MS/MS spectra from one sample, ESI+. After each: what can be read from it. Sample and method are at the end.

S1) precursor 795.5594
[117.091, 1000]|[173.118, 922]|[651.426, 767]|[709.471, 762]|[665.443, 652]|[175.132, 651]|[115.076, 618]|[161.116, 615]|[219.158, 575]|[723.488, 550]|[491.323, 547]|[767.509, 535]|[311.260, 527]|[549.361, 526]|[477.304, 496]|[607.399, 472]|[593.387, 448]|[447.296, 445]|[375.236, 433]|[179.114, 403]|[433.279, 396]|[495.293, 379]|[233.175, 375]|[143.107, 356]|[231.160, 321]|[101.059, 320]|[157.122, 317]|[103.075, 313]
By mass alone: 143.107 C8H15O2+. Elutes at 650 s.

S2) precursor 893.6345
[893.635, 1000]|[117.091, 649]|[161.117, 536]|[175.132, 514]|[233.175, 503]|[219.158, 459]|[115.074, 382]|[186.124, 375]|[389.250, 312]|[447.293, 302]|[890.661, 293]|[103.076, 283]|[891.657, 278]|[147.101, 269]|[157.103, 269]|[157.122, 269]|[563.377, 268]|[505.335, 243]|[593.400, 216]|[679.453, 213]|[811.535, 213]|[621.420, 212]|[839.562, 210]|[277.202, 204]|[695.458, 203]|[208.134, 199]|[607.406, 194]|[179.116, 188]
By mass alone: 103.076 C5H11O2+. Elutes at 652 s.

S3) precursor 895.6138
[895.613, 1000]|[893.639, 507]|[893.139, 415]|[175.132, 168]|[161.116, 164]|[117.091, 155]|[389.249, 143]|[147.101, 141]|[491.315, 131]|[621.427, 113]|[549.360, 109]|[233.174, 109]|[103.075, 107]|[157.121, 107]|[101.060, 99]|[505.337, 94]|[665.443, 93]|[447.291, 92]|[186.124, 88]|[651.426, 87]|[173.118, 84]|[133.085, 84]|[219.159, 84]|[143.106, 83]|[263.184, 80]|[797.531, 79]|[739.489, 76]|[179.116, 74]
By mass alone: 117.091 C6H13O2+, 101.060 C5H9O2+. Elutes at 653 s.

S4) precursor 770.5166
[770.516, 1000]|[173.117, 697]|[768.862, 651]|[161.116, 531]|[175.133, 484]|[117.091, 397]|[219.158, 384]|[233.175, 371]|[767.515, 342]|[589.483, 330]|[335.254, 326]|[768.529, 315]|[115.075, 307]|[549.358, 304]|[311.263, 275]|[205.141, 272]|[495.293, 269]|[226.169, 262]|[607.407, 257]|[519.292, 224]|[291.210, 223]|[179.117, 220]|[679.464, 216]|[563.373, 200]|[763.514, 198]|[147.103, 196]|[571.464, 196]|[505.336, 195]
Unknown. Elutes at 663 s.

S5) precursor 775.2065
[773.519, 1000]|[161.117, 393]|[173.118, 384]|[175.133, 318]|[219.159, 280] "C11H23O4+"|[115.076, 263] "C6H11O2+"|[233.175, 259] "C12H25O4+"|[117.091, 231] "C6H13O2+"|[291.216, 206] "C15H31O5+"|[491.320, 192]|[607.407, 187]|[277.203, 184] "C14H29O5+"|[433.281, 175]|[723.487, 173]|[103.074, 171] "C5H11O2+"|[549.360, 166]|[231.163, 151]|[113.060, 140] "C6H9O2+"|[771.534, 136]|[237.156, 134]|[295.202, 127] "C19H28NaO+"|[447.295, 115]|[773.208, 114]|[147.101, 111] "C7H15O3+"|[353.253, 110]|[666.458, 109]|[281.187, 108] "C18H26NaO+"|[709.464, 108]
Best ion formula, uncertain: C34H40NaO19+. Estimated probability 0.58. Elutes at 664 s.

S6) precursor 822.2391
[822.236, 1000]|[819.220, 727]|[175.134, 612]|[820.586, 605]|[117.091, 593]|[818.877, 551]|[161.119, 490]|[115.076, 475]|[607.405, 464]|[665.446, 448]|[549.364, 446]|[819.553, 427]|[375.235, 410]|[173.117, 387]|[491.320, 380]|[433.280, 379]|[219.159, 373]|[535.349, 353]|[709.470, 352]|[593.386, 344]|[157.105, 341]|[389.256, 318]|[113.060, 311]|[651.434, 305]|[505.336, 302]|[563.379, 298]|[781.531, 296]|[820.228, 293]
By mass alone: 117.091 C6H13O2+, 115.076 C6H11O2+. Elutes at 665 s.

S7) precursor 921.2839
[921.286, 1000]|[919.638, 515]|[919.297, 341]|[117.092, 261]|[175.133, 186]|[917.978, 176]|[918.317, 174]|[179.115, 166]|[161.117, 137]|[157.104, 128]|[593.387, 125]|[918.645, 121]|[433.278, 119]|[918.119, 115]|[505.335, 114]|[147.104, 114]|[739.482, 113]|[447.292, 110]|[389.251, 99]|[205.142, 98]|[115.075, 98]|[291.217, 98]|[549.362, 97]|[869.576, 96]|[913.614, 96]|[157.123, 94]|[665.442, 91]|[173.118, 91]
By mass alone: 157.123 C9H17O2+, 117.092 C6H13O2+. Elutes at 669 s.

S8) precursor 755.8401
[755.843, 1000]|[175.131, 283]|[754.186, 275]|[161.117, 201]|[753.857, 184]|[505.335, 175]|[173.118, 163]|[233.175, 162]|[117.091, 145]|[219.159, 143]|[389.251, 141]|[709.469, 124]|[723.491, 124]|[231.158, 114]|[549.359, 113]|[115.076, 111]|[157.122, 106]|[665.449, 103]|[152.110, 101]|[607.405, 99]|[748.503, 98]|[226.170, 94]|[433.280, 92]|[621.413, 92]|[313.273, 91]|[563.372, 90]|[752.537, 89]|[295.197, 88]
By mass alone: 117.091 C6H13O2+, 115.076 C6H11O2+. Elutes at 672 s.

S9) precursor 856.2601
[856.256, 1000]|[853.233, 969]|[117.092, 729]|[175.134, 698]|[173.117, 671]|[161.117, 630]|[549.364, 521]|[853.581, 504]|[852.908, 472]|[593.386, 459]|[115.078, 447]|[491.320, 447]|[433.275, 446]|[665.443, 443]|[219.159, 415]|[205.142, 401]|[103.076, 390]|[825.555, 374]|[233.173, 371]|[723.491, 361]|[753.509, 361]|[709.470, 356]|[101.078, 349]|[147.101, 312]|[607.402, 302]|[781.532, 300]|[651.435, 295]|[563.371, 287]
By mass alone: 117.092 C6H13O2+, 103.076 C5H11O2+. Elutes at 674 s.

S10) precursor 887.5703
[591.259, 1000] "C35H35N4O5+"|[887.568, 935] "C55H75N4O6+ (precursor)"|[609.271, 518] "C35H37N4O6+"|[592.262, 391]|[531.239, 259] "C33H31N4O3+"|[559.233, 225] "C34H31N4O4+"|[608.263, 222] "C35H36N4O6+•"|[175.131, 189]|[610.274, 185]|[549.249, 145] "C33H33N4O4+"|[560.235, 128]|[433.277, 114] "C32H35N+•"|[219.158, 112] "C11H23O4+"|[161.117, 111]|[173.115, 109]|[532.242, 107]|[548.240, 104] "C35H34NO5+"|[147.101, 102] "C7H15O3+"|[767.510, 101]|[549.360, 99]|[477.300, 97]|[869.567, 95]|[593.267, 94]|[651.431, 94] "C46H55N2O+"|[115.075, 91] "C6H11O2+"|[103.075, 87] "C5H11O2+"|[515.237, 87]|[885.607, 86]
Best ion formula, uncertain: C55H75N4O6+. Class: Tetrapyrroles and derivatives. This scan alone may not settle the call. Estimated probability 0.78. Elutes at 684 s.
Possible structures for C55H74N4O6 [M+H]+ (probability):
Bacteriochlorophyll B, CC=C1c2cc3[nH]c4c(c3C)C(=O)C(C(=O)OC)c4c3nc(cc4[nH]c(cc(n2)C1C)c(C(C)=O)c4C)C(C)C3CCC(=O)OCC=C(C)CCCC(C)CCCC(C)CCCC(C)C (0.13)
C=Cc1c(=CO)c2cc3nc(c4c5nc(cc6[nH]c(cc1[nH]2)c(C)c6CC)=C(C)C5=C(O)C4C(=O)OC)C(CCC(=O)OCC=C(C)CCCC(C)CCCC(C)CCCC(C)C)C3C (0.04)
C=Cc1c2[nH]c(c1C)C=C1NC(=C3c4[nH]c(c(C)c4C(=O)C3C(=O)OC)C=c3[nH]c(c(C=O)c3CC)=C2)C(CCC(=O)OCC=C(C)CCCC(C)CCCC(C)CCCC(C)C)C1C (0.03)
something else (0.80)

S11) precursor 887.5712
[887.569, 1000] "C55H75N4O6+ (precursor)"|[591.260, 958] "C35H35N4O5+"|[609.270, 464] "C35H37N4O6+"|[592.263, 329]|[559.232, 275] "C34H31N4O4+"|[549.247, 268] "C33H33N4O4+"|[549.357, 257]|[531.238, 254] "C33H31N4O3+"|[610.275, 221]|[869.567, 213]|[117.090, 210] "C6H13O2+"|[161.116, 205]|[175.132, 204]|[593.387, 198]|[723.485, 188]|[535.348, 187] "C28H47N4O6+"|[433.277, 185] "C32H35N+•"|[491.317, 177]|[709.462, 173] "C50H61O3+"|[753.497, 171]|[560.234, 164]|[173.115, 155]|[532.235, 155]|[651.430, 154]|[870.573, 153]|[695.456, 148]|[608.262, 148] "C35H36N4O6+•"|[811.540, 140]
Best ion formula, uncertain: C55H75N4O6+. Class: Tetrapyrroles and derivatives. Estimated probability 0.60. Elutes at 686 s.
Possible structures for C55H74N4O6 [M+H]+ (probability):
Bacteriochlorophyll B, CC=C1c2cc3[nH]c4c(c3C)C(=O)C(C(=O)OC)c4c3nc(cc4[nH]c(cc(n2)C1C)c(C(C)=O)c4C)C(C)C3CCC(=O)OCC=C(C)CCCC(C)CCCC(C)CCCC(C)C (0.29)
something else (0.71)

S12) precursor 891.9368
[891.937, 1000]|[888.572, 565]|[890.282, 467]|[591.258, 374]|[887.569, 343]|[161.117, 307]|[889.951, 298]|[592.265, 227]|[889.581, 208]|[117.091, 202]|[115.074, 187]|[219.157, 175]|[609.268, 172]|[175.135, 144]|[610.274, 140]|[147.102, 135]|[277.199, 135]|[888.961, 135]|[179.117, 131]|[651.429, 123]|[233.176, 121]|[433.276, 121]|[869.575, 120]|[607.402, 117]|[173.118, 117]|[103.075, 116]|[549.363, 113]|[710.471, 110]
By mass alone: 147.102 C7H15O3+. Elutes at 687 s.

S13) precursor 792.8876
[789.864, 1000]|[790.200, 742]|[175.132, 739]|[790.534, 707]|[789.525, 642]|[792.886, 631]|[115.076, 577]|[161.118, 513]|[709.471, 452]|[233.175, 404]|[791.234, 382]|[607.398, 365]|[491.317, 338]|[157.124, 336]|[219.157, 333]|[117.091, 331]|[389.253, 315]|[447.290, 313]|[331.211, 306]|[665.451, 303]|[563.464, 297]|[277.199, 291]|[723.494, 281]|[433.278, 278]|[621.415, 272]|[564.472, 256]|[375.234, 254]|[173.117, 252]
By mass alone: 117.091 C6H13O2+. Elutes at 691 s.

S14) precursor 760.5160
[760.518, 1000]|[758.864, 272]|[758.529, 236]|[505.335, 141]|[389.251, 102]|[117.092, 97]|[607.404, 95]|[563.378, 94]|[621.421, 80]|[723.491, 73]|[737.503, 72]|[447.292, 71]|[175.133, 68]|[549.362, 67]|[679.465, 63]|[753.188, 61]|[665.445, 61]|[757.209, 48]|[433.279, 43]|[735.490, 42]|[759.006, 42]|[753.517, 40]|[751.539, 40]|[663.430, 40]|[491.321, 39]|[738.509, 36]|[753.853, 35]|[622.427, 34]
By mass alone: 117.092 C6H13O2+. Elutes at 693 s.

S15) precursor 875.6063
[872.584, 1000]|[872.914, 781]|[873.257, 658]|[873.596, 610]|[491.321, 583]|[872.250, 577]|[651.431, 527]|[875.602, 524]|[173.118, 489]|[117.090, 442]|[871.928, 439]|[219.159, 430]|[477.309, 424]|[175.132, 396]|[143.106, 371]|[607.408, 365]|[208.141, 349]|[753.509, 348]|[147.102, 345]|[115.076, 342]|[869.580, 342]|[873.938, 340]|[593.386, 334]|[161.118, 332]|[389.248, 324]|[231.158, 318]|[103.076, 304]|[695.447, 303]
By mass alone: 147.102 C7H15O3+, 103.076 C5H11O2+. Elutes at 697 s.

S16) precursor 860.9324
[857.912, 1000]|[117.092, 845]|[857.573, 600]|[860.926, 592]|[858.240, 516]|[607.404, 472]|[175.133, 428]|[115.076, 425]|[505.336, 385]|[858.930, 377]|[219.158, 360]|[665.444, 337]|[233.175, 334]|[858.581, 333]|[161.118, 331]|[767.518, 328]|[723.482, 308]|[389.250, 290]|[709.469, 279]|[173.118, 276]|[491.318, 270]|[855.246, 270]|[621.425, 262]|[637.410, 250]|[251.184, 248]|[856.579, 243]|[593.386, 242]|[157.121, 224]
By mass alone: 117.092 C6H13O2+, 115.076 C6H11O2+. Elutes at 713 s.

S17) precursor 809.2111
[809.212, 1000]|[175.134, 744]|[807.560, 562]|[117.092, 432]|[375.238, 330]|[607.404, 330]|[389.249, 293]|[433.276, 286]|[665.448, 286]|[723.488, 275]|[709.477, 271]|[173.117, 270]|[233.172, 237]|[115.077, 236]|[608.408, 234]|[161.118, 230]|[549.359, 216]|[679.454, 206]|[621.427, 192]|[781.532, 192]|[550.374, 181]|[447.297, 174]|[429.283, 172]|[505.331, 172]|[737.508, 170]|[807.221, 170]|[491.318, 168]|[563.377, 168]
By mass alone: 117.092 C6H13O2+. Elutes at 718 s.

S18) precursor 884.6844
[309.280, 1000] "C20H37O2+"|[884.686, 487] "C50H94NO11+ (precursor)"|[310.282, 236]|[277.218, 125] "C18H29O2+"|[117.091, 95] "C6H13O2+"|[175.133, 71]|[161.120, 58]|[289.203, 54]|[321.238, 49]|[143.109, 46]|[157.124, 43]
Ion C50H94NO11+, likely [M+NH4]+ of C50H90O11; structure open. Class: Benzene and substituted derivatives. This scan alone may not settle the call. Estimated probability 0.75. Elutes at 728 s.
Possible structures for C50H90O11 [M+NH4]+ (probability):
CCCCCCCCC=CCCCCCCCC(=O)OCCOCCOCCOCCOCCOCCOCCOCCOCCOc1ccc(CCCCCCCC)cc1 (in silico) (0.14)
something else (0.86)

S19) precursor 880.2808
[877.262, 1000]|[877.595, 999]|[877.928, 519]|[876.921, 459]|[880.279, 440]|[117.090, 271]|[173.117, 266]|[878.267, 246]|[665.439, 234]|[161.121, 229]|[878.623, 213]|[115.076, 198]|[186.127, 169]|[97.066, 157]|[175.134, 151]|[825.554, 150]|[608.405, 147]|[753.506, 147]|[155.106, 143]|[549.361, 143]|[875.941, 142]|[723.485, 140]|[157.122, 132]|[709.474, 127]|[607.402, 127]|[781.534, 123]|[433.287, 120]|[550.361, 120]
By mass alone: 115.076 C6H11O2+, 97.066 C6H9O+. Elutes at 742 s.

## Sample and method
Source: Cyanobacteria
Acquired on: maXis
Dataset: Cyanobacteria Plate 32 33 34
MassIVE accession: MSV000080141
